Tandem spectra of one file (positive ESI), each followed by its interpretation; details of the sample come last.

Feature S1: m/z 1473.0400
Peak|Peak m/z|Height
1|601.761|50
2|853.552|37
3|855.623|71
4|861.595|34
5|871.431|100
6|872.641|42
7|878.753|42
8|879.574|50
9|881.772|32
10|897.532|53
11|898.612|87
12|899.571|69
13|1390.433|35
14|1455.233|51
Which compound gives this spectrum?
Ion formula probably C81H152NO17P2+. Another ion of the same compound would help confirm this. Much of the strong signal is not assigned to this ion. Observed at 66.6 min.

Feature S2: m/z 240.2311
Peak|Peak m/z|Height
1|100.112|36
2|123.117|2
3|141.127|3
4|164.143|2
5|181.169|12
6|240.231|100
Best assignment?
Ion formula probably C15H30NO+. Estimated probability 0.64. Observed at 66.6 min.
Peak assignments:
240.231 = C15H30NO+ (precursor)
141.127 = C9H17O+
123.117 = C9H15+
100.112 = C6H14N+

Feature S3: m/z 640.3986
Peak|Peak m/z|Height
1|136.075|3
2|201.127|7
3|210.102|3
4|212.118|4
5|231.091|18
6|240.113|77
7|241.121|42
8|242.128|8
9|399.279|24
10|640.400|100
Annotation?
[M+H]+ of C42H49N5O; a weak lead is CCCCCCCCCCCCc1ccc(Nc2ccc3ccccc3c2N=Nc2cc(C)c(N=Nc3ccccc3)cc2OC)cc1 or something close to it. Estimated probability 0.52. Observed at 66.7 min.
Peak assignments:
640.400 = C42H50N5O+ (precursor)
399.279 = C28H35N2+
242.128 = C14H16N3O+
241.121 = C14H15N3O+•
240.113 = C14H14N3O+
231.091 = C16H11N2+
212.118 = C13H14N3+
210.102 = C13H12N3+
201.127 = C14H17O+
136.075 = C8H10NO+
Candidates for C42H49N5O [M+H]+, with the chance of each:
CCCCCCCCCCCCc1ccc(Nc2ccc3ccccc3c2N=Nc2cc(C)c(N=Nc3ccccc3)cc2OC)cc1 28%
something else 72%

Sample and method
Organism or sample type: Homo sapiens
Acquired on: LTQ Orbitrap Velos
Treatment: icMERS-CoV infection
Time: 0 h
Method: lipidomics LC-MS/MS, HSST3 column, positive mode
Material: primary lung fibroblasts
Dataset: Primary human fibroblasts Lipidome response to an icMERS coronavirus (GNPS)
